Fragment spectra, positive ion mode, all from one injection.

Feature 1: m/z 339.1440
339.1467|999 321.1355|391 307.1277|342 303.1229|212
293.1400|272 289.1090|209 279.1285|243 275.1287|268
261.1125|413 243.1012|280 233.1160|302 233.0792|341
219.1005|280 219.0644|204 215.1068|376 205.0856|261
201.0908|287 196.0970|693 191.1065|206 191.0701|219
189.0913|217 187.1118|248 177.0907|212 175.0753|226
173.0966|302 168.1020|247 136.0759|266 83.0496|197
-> C17H23O7+; most likely C17H22O7 as [M+H]+. No structure assigned. Retention time: 4.9 min.
Annotated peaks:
  83.0496 C5H7O+
  173.0966 C12H13O+
  175.0753 C11H11O2+
  177.0907 C11H13O2+
  187.1118 C13H15O+
  189.0913 C12H13O2+
  191.0701 C11H11O3+
  191.1065 C12H15O2+
  201.0908 C13H13O2+
  205.0856 C12H13O3+
  215.1068 C14H15O2+
  261.1125 C15H17O4+ (loss of C2H6O3)
  275.1287 C16H19O4+ (loss of CH2O2 + H2O)
  293.1400 C16H21O5+ (loss of CH2O2)
  303.1229 C17H19O5+ (loss of 2 H2O)
  339.1467 C17H23O7+ (precursor)

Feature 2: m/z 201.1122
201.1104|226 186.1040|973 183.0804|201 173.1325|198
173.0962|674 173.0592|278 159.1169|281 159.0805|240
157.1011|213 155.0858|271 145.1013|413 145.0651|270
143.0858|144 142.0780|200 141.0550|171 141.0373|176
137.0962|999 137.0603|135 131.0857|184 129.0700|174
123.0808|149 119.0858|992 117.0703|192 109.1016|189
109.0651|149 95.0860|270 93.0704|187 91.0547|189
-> C10H17O4+; most likely C10H16O4 as [M+H]+. No structure assigned. A better scan would help confirm this. Retention time: 5.0 min.
Annotated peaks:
  91.0547 C7H7+
  93.0704 C7H9+
  95.0860 C7H11+
  109.0651 C7H9O+ (loss of C3H8O3)
  109.1016 C8H13+ (loss of C2H4O4)
  117.0703 C9H9+ (loss of CH8O4)
  119.0858 C9H11+ (loss of CH6O4)
  123.0808 C8H11O+ (loss of C2H6O3)
  129.0700 C10H9+ (loss of H8O4)
  137.0603 C8H9O2+ (loss of C2H8O2)
  137.0962 C9H13O+ (loss of CH2O2 + H2O)
  141.0550 C7H9O3+ (loss of C3H8O)
  201.1104 C10H17O4+ (precursor)

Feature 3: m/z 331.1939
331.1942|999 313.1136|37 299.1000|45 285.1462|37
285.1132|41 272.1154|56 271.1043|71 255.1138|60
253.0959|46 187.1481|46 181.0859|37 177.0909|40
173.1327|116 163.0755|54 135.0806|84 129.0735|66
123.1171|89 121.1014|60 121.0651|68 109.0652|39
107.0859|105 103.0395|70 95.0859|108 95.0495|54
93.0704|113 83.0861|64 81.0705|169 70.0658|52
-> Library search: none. No formula scored well. By mass alone: 173.1327 C13H17+, 123.1171 C9H15+, 121.1014 C9H13+, 121.0651 C8H9O+, 109.0652 C7H9O+, 107.0859 C8H11+, 103.0395 C4H7O3+, 95.0859 C7H11+, 95.0495 C6H7O+, 93.0704 C7H9+, 83.0861 C6H11+, 81.0705 C6H9+, 70.0658 C4H8N+. Retention time: 5.0 min.

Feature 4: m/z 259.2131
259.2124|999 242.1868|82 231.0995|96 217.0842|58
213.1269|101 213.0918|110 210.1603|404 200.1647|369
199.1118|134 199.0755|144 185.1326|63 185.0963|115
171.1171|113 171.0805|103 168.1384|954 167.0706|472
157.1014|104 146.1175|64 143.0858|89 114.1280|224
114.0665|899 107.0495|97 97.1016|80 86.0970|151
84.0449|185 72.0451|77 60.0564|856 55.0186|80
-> C12H27N4O2+; most likely C12H26N4O2 as [M+H]+. No structure assigned. Likely class: Carboxylic acids and derivatives. A better scan would help confirm this. Retention time: 5.2 min.
Annotated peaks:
  55.0186 C3H3O+
  72.0451 C3H6NO+
  84.0449 C4H6NO+
  86.0970 C5H12N+
  97.1016 C7H13+
  107.0495 C7H7O+
  114.0665 C4H8N3O+
  114.1280 C7H16N+
  146.1175 C7H16NO2+
  168.1384 C10H18NO+ (loss of C2H9N3O)
  200.1647 C11H22NO2+ (loss of CH5N3)
  210.1603 C11H20N3O+ (loss of CH7NO)
  242.1868 C12H24N3O2+ (loss of NH3)
  259.2124 C12H27N4O2+ (precursor)

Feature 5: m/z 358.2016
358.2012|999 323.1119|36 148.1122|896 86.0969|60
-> The ion is C21H28NO4+. A better scan would help confirm this. Retention time: 5.2 min.
Annotated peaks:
  86.0969 C5H12N+
  148.1122 C10H14N+
  358.2012 C21H28NO4+ (precursor)

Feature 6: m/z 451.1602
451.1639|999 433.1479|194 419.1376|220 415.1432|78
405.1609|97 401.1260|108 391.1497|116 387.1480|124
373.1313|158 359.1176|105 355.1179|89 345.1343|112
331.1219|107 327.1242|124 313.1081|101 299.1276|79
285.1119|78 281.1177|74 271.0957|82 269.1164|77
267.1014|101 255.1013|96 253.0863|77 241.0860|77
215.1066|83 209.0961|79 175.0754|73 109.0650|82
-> The ion is C22H27O10+. A better scan would help confirm this. Retention time: 5.0 min.

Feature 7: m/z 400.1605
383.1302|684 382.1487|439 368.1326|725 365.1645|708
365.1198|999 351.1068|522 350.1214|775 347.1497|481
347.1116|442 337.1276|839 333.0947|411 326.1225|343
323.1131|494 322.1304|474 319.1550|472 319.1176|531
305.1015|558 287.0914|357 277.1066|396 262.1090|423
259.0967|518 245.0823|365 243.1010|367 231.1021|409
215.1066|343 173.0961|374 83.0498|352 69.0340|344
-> Best ion formula, uncertain: C18H26NO9+. A better scan would help confirm this. Retention time: 4.9 min.

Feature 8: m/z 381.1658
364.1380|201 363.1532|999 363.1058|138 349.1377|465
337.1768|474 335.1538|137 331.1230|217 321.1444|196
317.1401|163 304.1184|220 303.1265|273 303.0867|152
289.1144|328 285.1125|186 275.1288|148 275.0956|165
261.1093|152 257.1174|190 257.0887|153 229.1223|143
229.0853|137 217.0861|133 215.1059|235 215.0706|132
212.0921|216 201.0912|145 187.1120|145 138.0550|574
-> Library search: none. No formula scored well. Neutral losses: CO2 to 337.1768, C2H4O2 to 321.1444. By mass alone: 138.0550 C7H8NO2+. Retention time: 5.0 min.

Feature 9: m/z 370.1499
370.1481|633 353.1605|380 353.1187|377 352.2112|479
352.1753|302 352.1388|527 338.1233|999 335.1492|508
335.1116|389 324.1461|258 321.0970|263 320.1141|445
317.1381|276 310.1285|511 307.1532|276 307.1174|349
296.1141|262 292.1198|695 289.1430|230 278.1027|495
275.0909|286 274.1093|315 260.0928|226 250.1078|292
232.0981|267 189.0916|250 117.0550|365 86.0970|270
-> The ion is C17H24NO8+. Retention time: 5.1 min.

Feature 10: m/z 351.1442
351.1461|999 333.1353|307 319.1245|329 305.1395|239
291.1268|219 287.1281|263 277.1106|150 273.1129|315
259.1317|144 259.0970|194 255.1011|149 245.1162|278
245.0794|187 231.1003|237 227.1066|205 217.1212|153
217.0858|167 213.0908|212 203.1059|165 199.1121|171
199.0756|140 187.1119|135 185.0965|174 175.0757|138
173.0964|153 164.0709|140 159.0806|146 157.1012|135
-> C18H23O7+; most likely C18H22O7 as [M+H]+. No structure assigned. Retention time: 5.1 min.
Annotated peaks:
  157.1012 C12H13+
  159.0806 C11H11O+
  173.0964 C12H13O+
  175.0757 C11H11O2+
  185.0965 C13H13O+
  187.1119 C13H15O+
  199.0756 C13H11O2+
  199.1121 C14H15O+
  213.0908 C14H13O2+
  217.0858 C13H13O3+
  227.1066 C15H15O2+
  259.0970 C15H15O4+ (loss of C3H8O3)
  273.1129 C16H17O4+ (loss of C2H6O3)
  287.1281 C17H19O4+ (loss of CH2O2 + H2O)
  305.1395 C17H21O5+ (loss of CH2O2)
  333.1353 C18H21O6+ (loss of H2O)
  351.1461 C18H23O7+ (precursor)

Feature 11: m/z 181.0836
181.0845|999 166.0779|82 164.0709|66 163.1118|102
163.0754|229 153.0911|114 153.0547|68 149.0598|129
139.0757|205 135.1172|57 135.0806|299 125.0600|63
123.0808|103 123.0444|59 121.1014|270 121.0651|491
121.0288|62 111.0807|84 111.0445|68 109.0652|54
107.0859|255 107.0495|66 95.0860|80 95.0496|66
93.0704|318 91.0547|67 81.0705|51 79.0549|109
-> Best ion formula, uncertain: C8H14NaO3+. Retention time: 4.9 min.
Annotated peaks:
  79.0549 C6H7+
  81.0705 C6H9+
  91.0547 C7H7+ (loss of CH7NaO3)
  93.0704 C7H9+ (loss of CH5NaO3)
  95.0496 C6H7O+ (loss of C2H7NaO2)
  95.0860 C7H11+ (loss of CH3NaO3)
  107.0495 C7H7O+ (loss of CH7NaO2)
  107.0859 C8H11+ (loss of H3NaO3)
  109.0652 C7H9O+ (loss of CH5NaO2)
  111.0445 C6H7O2+ (loss of C2H7NaO)
  111.0807 C7H11O+ (loss of CH3NaO2)
  121.0651 C8H9O+ (loss of H5NaO2)
  123.0808 C8H11O+ (loss of H3NaO2)
  125.0600 C7H9O2+ (loss of CH5NaO)
  139.0757 C8H11O2+ (loss of H3NaO)
  181.0845 C8H14NaO3+ (precursor)

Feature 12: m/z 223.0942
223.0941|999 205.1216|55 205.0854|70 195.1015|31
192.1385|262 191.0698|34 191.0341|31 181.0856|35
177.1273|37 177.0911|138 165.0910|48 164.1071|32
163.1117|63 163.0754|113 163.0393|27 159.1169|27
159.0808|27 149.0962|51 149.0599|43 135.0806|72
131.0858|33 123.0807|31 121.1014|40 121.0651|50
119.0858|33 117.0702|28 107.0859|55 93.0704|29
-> C10H16NaO4+; most likely C10H16O4 as [M+Na]+. No structure assigned. Retention time: 5.1 min.

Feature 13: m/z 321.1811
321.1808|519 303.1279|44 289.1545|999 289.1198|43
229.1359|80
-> Best ion formula, uncertain: C17H25N2O4+. Another ion of the same compound would help confirm this. Retention time: 4.9 min.

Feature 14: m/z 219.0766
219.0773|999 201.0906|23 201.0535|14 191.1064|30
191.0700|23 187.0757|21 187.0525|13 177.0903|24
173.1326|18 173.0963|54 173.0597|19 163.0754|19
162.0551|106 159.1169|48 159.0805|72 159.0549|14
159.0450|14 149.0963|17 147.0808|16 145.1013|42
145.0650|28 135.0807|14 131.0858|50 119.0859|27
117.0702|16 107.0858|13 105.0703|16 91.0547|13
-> Best ion formula, uncertain: C11H11N2O3+. Retention time: 4.9 min.

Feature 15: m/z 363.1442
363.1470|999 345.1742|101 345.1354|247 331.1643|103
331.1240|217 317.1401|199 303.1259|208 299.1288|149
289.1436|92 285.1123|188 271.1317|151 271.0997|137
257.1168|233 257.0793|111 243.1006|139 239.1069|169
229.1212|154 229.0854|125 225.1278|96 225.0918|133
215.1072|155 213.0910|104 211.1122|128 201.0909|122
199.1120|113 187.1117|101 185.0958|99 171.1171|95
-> C19H23O7+; most likely C19H22O7 as [M+H]+. No structure assigned. Retention time: 5.2 min.
Annotated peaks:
  171.1171 C13H15+
  185.0958 C13H13O+
  187.1117 C13H15O+
  199.1120 C14H15O+
  201.0909 C13H13O2+
  211.1122 C15H15O+
  213.0910 C14H13O2+
  215.1072 C14H15O2+
  225.0918 C15H13O2+
  225.1278 C16H17O+
  239.1069 C16H15O2+
  285.1123 C17H17O4+ (loss of C2H6O3)
  289.1436 C17H21O4+ (loss of C2H2O3)
  299.1288 C18H19O4+ (loss of CH2O2 + H2O)
  317.1401 C18H21O5+ (loss of CH2O2)
  345.1354 C19H21O6+ (loss of H2O)
  363.1470 C19H23O7+ (precursor)

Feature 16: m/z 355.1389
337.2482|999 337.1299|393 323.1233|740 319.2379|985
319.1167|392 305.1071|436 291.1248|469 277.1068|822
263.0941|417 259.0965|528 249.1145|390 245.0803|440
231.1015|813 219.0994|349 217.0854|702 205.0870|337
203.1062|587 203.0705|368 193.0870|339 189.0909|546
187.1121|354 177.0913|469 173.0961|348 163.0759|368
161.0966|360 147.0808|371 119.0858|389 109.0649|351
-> The ion is C17H23O8+. Another ion of the same compound would help confirm this. Retention time: 5.0 min.
Annotated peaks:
  109.0649 C7H9O+
  119.0858 C9H11+
  147.0808 C10H11O+
  161.0966 C11H13O+
  163.0759 C10H11O2+
  173.0961 C12H13O+
  177.0913 C11H13O2+
  187.1121 C13H15O+
  189.0909 C12H13O2+
  193.0870 C11H13O3+
  203.0705 C12H11O3+
  205.0870 C12H13O3+
  231.1015 C14H15O3+
  259.0965 C15H15O4+ (loss of C2H8O4)
  337.1299 C17H21O7+ (loss of H2O)

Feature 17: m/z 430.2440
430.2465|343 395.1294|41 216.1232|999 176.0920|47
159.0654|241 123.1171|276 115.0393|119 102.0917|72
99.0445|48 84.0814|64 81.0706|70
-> Likely COC(=O)CCC(=O)OCCN1C(C)(C)CC(OC(=O)CCC(=O)OC)CC1(C)C (C21H35NO8, [M+H]+). Retention time: 5.0 min.
Annotated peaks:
  81.0706 C6H9+
  84.0814 C5H10N+ tetrahydropyridinium (piperidine type)
  99.0445 C5H7O2+
  102.0917 C5H12NO+
  115.0393 C5H7O3+ from *C(=O)CCC(=O)OC
  123.1171 C9H15+
  159.0654 C7H11O4+ from *CCOC(=O)CCC(=O)OC
  176.0920 C7H14NO4+
  216.1232 C10H18NO4+
  430.2465 C21H36NO8+ (precursor)
Chance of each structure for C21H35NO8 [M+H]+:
  COC(=O)CCC(=O)OCCN1C(C)(C)CC(OC(=O)CCC(=O)OC)CC1(C)C (76%)
  other (24%)

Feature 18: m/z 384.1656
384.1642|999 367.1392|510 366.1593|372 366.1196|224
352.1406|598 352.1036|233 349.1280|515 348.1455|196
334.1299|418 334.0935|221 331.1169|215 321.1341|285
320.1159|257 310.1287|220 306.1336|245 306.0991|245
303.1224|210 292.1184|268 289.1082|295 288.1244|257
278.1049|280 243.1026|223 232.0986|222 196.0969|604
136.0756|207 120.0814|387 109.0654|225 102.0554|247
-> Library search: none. No formula scored well. Neutral losses: NH3 to 367.1392, CH4O to 352.1406, 2 H2O to 348.1455. By mass alone: 120.0814 C8H10N+, 109.0654 C7H9O+, 102.0554 C4H8NO2+. Retention time: 5.0 min.

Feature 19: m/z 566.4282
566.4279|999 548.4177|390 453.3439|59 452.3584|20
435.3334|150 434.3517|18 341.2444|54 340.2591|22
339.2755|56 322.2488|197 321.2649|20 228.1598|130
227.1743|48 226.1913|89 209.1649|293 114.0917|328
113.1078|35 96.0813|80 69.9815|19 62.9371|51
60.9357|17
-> Tentatively O=C1CCCCCNC(=O)CCCCCNC(=O)CCCCCNC(=O)CCCCCNC(=O)CCCCCN1 (C30H55N5O5, [M+H]+). Retention time: 5.0 min.
Annotated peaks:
  96.0813 C6H10N+
  113.1078 C6H13N2+
  114.0917 C6H12NO+
  209.1649 C12H21N2O+
  226.1913 C12H24N3O+
  228.1598 C12H22NO3+
  321.2649 C17H37O5+
  341.2444 C18H33N2O4+
  435.3334 C24H43N4O3+
  453.3439 C24H45N4O4+
  548.4177 C30H54N5O4+ (loss of H2O)
  566.4279 C30H56N5O5+ (precursor)
Chance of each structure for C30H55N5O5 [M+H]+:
  O=C1CCCCCNC(=O)CCCCCNC(=O)CCCCCNC(=O)CCCCCNC(=O)CCCCCN1 (58%)
  other (42%)

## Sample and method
Source given for the study: dissolved organic matter
Mass spectrometer: Q Exactive Plus
Preparation in this study: Solid-phase extraction (PPL) of DOM; LC-MS/MS on Q Exactive Plus, positive mode, MS2 acquisition.
Study design: An interlaboratory study of dissolved organic matter (DOM) analysed by LC-MS/MS. Sample types appear to include a DOM extract (A), dilutions or mixtures with M (A5M, A15M, A45M), M alone, and a solid-phase extraction blank. Triplicate injections per sample.
Material: dissolved organic matter, PPL extract
Project: NIOZ data for DOM interlaboratory study
MassIVE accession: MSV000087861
